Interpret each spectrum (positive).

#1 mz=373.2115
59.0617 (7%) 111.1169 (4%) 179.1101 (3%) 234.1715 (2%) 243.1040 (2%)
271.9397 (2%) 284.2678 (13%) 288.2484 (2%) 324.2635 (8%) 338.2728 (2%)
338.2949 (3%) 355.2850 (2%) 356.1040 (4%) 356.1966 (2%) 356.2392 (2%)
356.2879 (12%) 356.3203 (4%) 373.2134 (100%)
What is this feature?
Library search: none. No confident formula. Fragments with one fitting formula: 111.1169 C8H15+. RT 1.7 min.

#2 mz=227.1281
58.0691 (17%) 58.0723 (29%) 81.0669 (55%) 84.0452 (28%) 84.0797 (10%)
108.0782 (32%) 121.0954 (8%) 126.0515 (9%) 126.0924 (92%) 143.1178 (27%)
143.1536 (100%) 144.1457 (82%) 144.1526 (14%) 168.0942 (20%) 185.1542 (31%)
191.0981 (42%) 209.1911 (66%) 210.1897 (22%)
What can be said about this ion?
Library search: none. No confident formula. Fragments with one fitting formula: 84.0797 C5H10N+. RT 1.6 min.

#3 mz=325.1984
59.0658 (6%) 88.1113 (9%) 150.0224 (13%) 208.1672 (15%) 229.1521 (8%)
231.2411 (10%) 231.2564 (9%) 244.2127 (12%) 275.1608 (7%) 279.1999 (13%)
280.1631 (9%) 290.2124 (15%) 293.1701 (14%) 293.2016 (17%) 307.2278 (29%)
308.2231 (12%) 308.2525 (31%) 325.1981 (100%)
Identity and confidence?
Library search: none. No confident formula. Fragments with one fitting formula: 88.1113 C5H14N+. RT 0.7 min.

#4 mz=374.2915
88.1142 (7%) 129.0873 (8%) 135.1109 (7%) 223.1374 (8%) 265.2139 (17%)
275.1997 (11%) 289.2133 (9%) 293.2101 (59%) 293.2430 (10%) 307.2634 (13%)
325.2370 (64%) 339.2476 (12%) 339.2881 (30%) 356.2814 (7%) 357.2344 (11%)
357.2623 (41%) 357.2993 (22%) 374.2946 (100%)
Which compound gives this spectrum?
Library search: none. Candidate ion formulas, none certain: C20H40NO5+ 0.84. If C20H40NO5+: peaks explained: 357.2623 C20H37O5+, 325.2370 C19H33O4+, 293.2101 C18H29O3+, 275.1997 C18H27O2+. Neutral losses: H2O to 356.2814. RT 1.4 min.

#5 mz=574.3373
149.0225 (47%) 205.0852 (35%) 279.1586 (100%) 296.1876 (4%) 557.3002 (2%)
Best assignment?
[2M+NH4]+ of C16H22O4; probably Dibutyl phthalate, CCCCOC(=O)c1ccccc1C(=O)OCCCC or a near isomer. Another ion of the same compound would help confirm this. RT 1.8 min.
Peak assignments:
- 149.0225 = C8H5O3+
- 205.0852 = C12H13O3+
- 279.1586 = C16H23O4+

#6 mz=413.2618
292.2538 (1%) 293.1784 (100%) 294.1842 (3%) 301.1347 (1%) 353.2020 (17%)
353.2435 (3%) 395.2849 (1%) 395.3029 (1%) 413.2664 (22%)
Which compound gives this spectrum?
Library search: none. Candidate ion formulas, none certain: C25H37N2OS+ 0.14. RT 1.6 min.

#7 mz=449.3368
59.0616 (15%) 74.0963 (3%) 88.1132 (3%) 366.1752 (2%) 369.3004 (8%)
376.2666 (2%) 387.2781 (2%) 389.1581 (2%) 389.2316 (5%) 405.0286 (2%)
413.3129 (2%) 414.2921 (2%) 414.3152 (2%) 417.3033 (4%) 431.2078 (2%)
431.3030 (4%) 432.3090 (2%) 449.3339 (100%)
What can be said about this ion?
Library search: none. No confident formula. Neutral losses: NH3 to 432.3090. Fragments with one fitting formula: 74.0963 C4H12N+. RT 1.4 min.

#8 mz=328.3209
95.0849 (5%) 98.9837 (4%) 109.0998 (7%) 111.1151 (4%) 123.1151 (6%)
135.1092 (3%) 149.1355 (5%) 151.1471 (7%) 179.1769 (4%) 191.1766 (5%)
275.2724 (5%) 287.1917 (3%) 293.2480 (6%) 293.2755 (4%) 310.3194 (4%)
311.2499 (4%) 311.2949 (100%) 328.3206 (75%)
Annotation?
Tentative composition C20H42NO2+. Another ion of the same compound would help confirm this. RT 1.8 min.
Peak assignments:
- 95.0849 = C7H11+
- 151.1471 = C11H19+
- 275.2724 = C20H35+ loss of 2 H2O + NH3
- 311.2949 = C20H39O2+ loss of NH3
- 328.3206 = C20H42NO2+ (precursor)

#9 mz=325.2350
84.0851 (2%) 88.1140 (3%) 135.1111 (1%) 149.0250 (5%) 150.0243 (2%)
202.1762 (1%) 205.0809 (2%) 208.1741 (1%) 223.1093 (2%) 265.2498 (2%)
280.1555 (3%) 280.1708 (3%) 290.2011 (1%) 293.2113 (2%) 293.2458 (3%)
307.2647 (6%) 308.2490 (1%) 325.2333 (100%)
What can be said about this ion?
Tentative composition C17H34NaO4+. Another ion of the same compound would help confirm this. RT 1.7 min.

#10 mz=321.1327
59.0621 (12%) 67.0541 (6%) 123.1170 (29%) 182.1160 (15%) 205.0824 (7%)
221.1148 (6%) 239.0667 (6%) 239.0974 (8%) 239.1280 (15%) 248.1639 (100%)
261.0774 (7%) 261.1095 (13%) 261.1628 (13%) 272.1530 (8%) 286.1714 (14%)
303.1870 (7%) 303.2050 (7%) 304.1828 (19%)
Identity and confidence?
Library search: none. No confident formula. Fragments with one fitting formula: 123.1170 C9H15+, 67.0541 C5H7+. RT 0.4 min.

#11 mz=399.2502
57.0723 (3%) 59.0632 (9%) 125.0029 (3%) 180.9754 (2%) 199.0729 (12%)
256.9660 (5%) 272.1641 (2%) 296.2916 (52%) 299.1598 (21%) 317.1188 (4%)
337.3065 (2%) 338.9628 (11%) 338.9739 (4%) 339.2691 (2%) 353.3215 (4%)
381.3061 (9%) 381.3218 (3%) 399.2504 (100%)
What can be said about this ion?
Tentative composition C18H40O7P+. A better scan would help confirm this. RT 1.5 min.

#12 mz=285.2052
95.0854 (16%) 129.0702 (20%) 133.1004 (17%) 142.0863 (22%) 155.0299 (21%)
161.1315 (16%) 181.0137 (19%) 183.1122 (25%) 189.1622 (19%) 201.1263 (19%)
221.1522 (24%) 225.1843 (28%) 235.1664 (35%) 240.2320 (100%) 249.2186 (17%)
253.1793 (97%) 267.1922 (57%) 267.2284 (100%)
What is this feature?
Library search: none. No confident formula. Neutral losses: CH4O to 253.1793, C2H4O2 to 225.1843. Fragments with one fitting formula: 95.0854 C7H11+. RT 0.8 min.

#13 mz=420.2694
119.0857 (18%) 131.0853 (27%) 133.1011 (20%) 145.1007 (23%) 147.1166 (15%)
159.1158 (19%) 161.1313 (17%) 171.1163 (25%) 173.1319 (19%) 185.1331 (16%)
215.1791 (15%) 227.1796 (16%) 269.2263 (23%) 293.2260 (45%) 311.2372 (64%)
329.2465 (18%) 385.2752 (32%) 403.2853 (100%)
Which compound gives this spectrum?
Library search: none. No confident formula. Fragments with one fitting formula: 173.1319 C13H17+, 171.1163 C13H15+, 159.1158 C12H15+, 147.1166 C11H15+, 145.1007 C11H13+, 133.1011 C10H13+, 131.0853 C10H11+, 119.0857 C9H11+. RT 2.0 min.

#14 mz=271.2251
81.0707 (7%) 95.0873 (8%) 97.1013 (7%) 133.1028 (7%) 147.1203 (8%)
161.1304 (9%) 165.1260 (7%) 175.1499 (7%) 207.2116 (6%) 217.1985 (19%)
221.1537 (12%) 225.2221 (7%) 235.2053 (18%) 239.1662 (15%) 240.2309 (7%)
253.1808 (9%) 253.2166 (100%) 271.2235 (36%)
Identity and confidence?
Ion C16H31O3+, likely [M+H]+ of C16H30O3; structure open. A better scan would help confirm this. RT 0.7 min.
Peak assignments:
- 81.0707 = C6H9+
- 97.1013 = C7H13+
- 207.2116 = C15H27+ loss of CH2O2 + H2O
- 225.2221 = C15H29O+ loss of CH2O2
- 235.2053 = C16H27O+ loss of 2 H2O
- 253.2166 = C16H29O2+ loss of H2O
- 271.2235 = C16H31O3+ (precursor)
Possible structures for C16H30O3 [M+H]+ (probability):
- 8-Oxohexadecanoic acid, CCCCCCCCC(=O)CCCCCCC(=O)O, p=8%
- 4-keto palmitic acid, CCCCCCCCCCCCC(=O)CCC(=O)O, p=5%
- 9-Oxohexadecanoic acid, CCCCCCCC(=O)CCCCCCCC(=O)O, p=3%
- none of these, p=84%

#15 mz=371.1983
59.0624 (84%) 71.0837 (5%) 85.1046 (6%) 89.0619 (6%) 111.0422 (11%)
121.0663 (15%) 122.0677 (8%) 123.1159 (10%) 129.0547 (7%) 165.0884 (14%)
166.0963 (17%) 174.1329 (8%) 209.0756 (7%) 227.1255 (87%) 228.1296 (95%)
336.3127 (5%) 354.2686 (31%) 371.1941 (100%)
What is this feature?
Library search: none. No confident formula. Fragments with one fitting formula: 129.0547 C6H9O3+, 123.1159 C9H15+. RT 1.5 min.

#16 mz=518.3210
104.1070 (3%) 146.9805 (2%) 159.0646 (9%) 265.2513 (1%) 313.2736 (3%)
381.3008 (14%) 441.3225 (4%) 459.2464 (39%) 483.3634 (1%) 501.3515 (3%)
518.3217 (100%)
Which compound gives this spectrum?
Probably LPC 16:0, C24H50NO7P, as [M+Na]+. RT 1.6 min.
Peak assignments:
- 104.1070 = C5H14NO+
- 159.0646 = C7H11O4+
- 313.2736 = C19H37O3+
- 381.3008 = C23H41O4+
- 459.2464 = C21H41NaO7P+ loss of C3H9N
- 518.3217 = C24H50NNaO7P+ (precursor)

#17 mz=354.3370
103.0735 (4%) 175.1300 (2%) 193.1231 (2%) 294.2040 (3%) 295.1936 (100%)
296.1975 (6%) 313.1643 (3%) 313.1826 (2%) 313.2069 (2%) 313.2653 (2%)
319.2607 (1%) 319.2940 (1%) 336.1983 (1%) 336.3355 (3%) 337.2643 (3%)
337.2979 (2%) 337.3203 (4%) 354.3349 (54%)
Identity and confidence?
Tentative composition C22H44NO2+. A better scan would help confirm this. Some main peaks are unassigned, so the spectrum may be mixed. RT 2.2 min.

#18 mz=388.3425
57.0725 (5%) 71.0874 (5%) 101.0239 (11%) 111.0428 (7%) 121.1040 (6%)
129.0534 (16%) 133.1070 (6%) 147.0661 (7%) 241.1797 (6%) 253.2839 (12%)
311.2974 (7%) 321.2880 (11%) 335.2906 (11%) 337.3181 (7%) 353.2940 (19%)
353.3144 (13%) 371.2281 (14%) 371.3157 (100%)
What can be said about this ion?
[M+NH4]+ of C22H42O4; best candidate, uncertain: Di(2-ethylhexyl) adipate, CCCCC(CC)COC(=O)CCCCC(=O)OCC(CC)CCCC. A better scan would help confirm this. RT 2.2 min.
Peak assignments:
- 101.0239 = C4H5O3+
- 371.3157 = C22H43O4+ loss of NH3
Possible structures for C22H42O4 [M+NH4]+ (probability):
- Di(2-ethylhexyl) adipate, CCCCC(CC)COC(=O)CCCCC(=O)OCC(CC)CCCC, p=62%
- Dioctyl adipate, CCCCCCCCOC(=O)CCCCC(=O)OCCCCCCCC, p=5%
- none of these, p=33%

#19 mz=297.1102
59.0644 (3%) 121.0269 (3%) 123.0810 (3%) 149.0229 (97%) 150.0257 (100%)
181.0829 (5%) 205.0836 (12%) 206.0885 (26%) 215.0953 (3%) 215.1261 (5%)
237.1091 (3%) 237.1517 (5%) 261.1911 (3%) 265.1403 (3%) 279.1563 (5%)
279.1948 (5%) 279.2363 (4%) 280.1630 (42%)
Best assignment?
Tentative composition C18H17O4+. RT 0.4 min.

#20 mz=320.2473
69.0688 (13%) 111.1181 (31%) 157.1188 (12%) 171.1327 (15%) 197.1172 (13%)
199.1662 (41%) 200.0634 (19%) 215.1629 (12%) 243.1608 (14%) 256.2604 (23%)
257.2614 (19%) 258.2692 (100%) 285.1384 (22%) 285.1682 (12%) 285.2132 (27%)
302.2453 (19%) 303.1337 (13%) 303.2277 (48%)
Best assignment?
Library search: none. No confident formula. Fragments with one fitting formula: 69.0688 C5H9+. RT 0.9 min.

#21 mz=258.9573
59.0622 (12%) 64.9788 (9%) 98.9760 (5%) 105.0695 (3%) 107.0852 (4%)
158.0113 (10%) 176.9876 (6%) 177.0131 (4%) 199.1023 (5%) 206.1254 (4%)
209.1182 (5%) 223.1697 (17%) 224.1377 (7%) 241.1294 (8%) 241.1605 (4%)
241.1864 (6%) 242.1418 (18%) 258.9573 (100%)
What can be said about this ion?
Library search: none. No confident formula. RT 0.4 min.

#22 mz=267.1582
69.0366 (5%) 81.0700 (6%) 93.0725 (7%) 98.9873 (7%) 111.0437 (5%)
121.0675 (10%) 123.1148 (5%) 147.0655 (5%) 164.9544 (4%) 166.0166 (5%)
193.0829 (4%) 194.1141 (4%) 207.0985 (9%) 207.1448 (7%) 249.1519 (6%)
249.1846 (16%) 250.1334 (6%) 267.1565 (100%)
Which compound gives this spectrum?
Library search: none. No confident formula. Fragments with one fitting formula: 81.0700 C6H9+. RT 0.5 min.

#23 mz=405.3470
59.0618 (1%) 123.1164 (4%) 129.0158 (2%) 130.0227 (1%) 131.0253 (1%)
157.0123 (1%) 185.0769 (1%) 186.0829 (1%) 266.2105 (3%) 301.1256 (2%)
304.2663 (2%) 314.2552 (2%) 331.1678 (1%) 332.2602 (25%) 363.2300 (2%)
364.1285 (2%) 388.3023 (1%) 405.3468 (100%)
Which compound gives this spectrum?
Tentative composition C25H45N2O2+. A better scan would help confirm this. RT 1.5 min.

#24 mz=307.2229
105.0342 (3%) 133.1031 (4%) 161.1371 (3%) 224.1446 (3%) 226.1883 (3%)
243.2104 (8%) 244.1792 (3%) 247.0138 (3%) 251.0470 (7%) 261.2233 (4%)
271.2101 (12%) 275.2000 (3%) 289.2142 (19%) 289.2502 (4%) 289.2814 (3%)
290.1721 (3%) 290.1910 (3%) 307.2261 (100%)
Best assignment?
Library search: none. No confident formula. RT 0.9 min.

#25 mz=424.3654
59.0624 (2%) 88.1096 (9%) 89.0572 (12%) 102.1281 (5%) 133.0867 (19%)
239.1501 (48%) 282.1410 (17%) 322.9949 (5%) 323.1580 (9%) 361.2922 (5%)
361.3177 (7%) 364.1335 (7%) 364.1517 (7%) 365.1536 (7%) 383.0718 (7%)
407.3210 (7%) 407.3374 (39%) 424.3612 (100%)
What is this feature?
Tentative composition C22H50NO6+. RT 1.4 min.

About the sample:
Sample origin: Mus musculus
Study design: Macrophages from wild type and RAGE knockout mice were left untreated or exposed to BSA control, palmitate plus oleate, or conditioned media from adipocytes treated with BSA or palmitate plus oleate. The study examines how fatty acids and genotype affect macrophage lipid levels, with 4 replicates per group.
This injection: genotype: wild type; material: macrophages; method: QTOF positive mode; treatment: adipocyte conditioned medium, BSA
Project: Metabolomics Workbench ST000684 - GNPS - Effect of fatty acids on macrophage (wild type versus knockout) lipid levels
